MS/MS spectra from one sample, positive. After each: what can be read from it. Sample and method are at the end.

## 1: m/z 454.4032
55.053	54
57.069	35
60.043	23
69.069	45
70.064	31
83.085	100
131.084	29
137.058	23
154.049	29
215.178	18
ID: Ion formula probably C31H52NO+. This scan alone may not settle the call. Confidence 0.86. RT 484 s.
Annotated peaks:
55.053 C4H7+
57.069 C4H9+
69.069 C5H9+
70.064 C4H8N+
83.085 C6H11+
215.178 C16H23+

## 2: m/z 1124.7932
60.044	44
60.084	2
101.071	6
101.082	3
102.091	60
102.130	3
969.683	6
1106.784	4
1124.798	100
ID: Small ions: 101.071 C4H9N2O+, 60.044 C2H6NO+. RT 442 s.

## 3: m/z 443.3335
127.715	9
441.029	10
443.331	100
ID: Ion formula probably C23H48NaO6+. This scan alone may not settle the call. RT 498 s.

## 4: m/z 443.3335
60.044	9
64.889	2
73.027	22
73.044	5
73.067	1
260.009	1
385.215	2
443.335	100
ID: Ion formula probably C23H48NaO6+. This scan alone may not settle the call. Confidence 0.78. RT 573 s.
Possible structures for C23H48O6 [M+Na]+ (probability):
0.20 2-[2-[2-[2-(2-tridecoxyethoxy)ethoxy]ethoxy]ethoxy]ethanol, CCCCCCCCCCCCCOCCOCCOCCOCCOCCO
0.03 CC(C)CCCCCCCCCCOCCOCCOCCOCCOCCO
0.77 not listed
Annotated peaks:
73.027 C3H5O2+
443.335 precursor

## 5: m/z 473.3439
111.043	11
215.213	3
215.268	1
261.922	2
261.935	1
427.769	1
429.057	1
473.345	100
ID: [M+Na]+ of C24H50O7; a weak lead is Hexaethylene glycol monododecyl ether, CCCCCCCCCCCCOCCOCCOCCOCCOCCOCCO or something close to it. This scan alone may not settle the call. Confidence 0.60. RT 534 s.
Possible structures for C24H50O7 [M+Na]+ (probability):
0.60 Hexaethylene glycol monododecyl ether, CCCCCCCCCCCCOCCOCCOCCOCCOCCOCCO
0.40 not listed
Annotated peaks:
111.043 C6H7O2+
473.345 precursor

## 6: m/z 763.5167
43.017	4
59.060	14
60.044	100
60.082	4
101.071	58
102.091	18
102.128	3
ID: Small ions: 101.071 C4H9N2O+, 60.044 C2H6NO+, 59.060 C2H7N2+. RT 518 s.

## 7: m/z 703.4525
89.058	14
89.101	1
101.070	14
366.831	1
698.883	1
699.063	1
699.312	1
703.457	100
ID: Ion formula probably C42H64NaO7+. This ion alone may not settle the call. Confidence 0.70. RT 431 s.

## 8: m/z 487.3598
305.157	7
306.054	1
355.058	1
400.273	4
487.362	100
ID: Ion formula probably C25H52NaO7+. Class: Organooxygen compounds. Confidence 0.62. RT 514 s.
Possible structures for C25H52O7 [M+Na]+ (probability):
0.43 CCCCCCCCCCCCCOCCOCCOCCOCCOCCOCCO
0.57 not listed
Annotated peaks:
305.157 C12H26NaO7+ (loss of C13H26)
487.362 precursor

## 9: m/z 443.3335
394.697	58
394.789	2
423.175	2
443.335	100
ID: Ion formula probably C23H48NaO6+. This scan alone may not settle the call. RT 525 s.

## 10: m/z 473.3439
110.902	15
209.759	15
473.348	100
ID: Ion formula probably C24H50NaO7+. This scan alone may not settle the call. RT 486 s.

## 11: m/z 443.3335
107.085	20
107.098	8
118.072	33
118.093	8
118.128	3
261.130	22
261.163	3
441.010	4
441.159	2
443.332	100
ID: Ion formula probably C23H48NaO6+. This scan alone may not settle the call. RT 478 s.

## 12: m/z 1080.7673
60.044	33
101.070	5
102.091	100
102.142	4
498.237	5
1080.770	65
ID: Small ions: 101.070 C4H9N2O+, 60.044 C2H6NO+. RT 496 s.

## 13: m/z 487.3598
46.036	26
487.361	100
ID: Ion formula probably C25H52NaO7+. This scan alone may not settle the call. RT 464 s.

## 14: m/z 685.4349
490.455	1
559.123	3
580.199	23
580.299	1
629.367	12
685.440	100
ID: Ion formula probably C42H63NaO4P+. This ion alone may not settle the call. RT 528 s.

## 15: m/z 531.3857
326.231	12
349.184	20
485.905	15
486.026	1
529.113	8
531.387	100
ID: Ion formula probably C27H56NaO8+. This ion alone may not settle the call. RT 433 s.

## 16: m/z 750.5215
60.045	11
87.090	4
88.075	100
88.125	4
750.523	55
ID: Small ions: 88.075 C4H10NO+, 60.045 C2H6NO+. RT 530 s.

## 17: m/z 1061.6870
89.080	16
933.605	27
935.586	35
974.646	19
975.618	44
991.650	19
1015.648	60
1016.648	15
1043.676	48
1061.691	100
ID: Mass differences fit H2O to 1043.676, C2H6O to 1015.648. RT 436 s.

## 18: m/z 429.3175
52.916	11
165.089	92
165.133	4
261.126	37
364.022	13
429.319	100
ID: Ion formula probably C22H46NaO6+. This scan alone may not settle the call. Confidence 0.81. RT 576 s.

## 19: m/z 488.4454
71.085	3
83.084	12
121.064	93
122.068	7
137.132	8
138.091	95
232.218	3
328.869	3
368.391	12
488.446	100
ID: [M+H]+ of C32H57NO2; a weak lead is N-Tetracosanoyltyramine, CCCCCCCCCCCCCCCCCCCCCCCC(=O)NCCc1ccc(O)cc1 or something close to it. Class: Phenols. Confidence 0.66. RT 438 s.
Possible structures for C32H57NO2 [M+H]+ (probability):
0.66 N-Tetracosanoyltyramine, CCCCCCCCCCCCCCCCCCCCCCCC(=O)NCCc1ccc(O)cc1
0.34 not listed
Annotated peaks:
83.084 C6H11+
121.064 C8H9O+
137.132 C10H17+
138.091 C8H12NO+
488.446 precursor

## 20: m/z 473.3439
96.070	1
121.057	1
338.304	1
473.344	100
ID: Ion formula probably C24H50NaO7+. This scan alone may not settle the call. RT 568 s.

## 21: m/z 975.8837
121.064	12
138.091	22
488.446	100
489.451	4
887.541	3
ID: Ion formula probably C64H115N2O4+. Confidence 0.84. RT 439 s.
Annotated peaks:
121.064 C8H9O+
138.091 C8H12NO+
488.446 C32H58NO2+

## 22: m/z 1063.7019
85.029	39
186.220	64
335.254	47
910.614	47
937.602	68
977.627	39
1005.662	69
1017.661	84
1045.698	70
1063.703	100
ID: Mass differences fit C2H6O to 1017.661. Small ions: 85.029 C4H5O2+. RT 456 s.

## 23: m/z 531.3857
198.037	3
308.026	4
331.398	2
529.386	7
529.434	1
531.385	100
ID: The ion is C27H56NaO8+. This ion alone may not settle the call. RT 470 s.

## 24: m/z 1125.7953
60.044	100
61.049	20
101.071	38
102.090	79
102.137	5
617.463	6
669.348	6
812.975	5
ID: Small ions: 101.071 C4H9N2O+, 60.044 C2H6NO+. RT 446 s.

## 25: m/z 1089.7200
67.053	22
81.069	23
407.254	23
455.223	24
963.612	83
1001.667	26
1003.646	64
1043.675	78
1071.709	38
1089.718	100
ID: Mass differences fit H2O to 1071.709, C2H6O to 1043.675. RT 458 s.

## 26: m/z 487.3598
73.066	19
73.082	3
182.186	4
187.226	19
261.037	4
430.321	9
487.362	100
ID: Ion formula probably C25H52NaO7+. This scan alone may not settle the call. RT 487 s.

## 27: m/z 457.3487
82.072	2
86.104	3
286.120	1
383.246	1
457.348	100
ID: Ion formula probably C24H50NaO6+. This scan alone may not settle the call. RT 509 s.

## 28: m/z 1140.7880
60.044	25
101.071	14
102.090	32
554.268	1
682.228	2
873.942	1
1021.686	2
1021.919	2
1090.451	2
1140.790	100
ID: Small ions: 101.071 C4H9N2O+, 60.044 C2H6NO+. RT 434 s.

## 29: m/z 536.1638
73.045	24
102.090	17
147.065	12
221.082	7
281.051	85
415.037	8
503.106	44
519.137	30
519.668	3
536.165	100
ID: Reads as siloxane background ion. Confidence 0.95. RT 467 s.

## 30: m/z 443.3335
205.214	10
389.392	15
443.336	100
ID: Ion formula probably C23H48NaO6+. This scan alone may not settle the call. RT 455 s.

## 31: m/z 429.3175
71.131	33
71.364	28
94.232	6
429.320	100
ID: Ion formula probably C22H46NaO6+. This scan alone may not settle the call. RT 555 s.

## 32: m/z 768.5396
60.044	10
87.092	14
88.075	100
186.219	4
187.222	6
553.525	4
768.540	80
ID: Small ions: 88.075 C4H10NO+, 87.092 C4H11N2+, 60.044 C2H6NO+. RT 430 s.

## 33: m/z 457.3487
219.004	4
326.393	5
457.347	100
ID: Ion formula probably C24H50NaO6+. This scan alone may not settle the call. RT 536 s.

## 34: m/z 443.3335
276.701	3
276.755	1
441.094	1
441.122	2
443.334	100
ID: Ion formula probably C23H48NaO6+. This scan alone may not settle the call. RT 549 s.

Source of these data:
Source: Thapsia garganica
Preparation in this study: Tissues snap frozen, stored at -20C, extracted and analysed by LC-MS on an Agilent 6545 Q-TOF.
Data set: Thapsia Chemical Defense
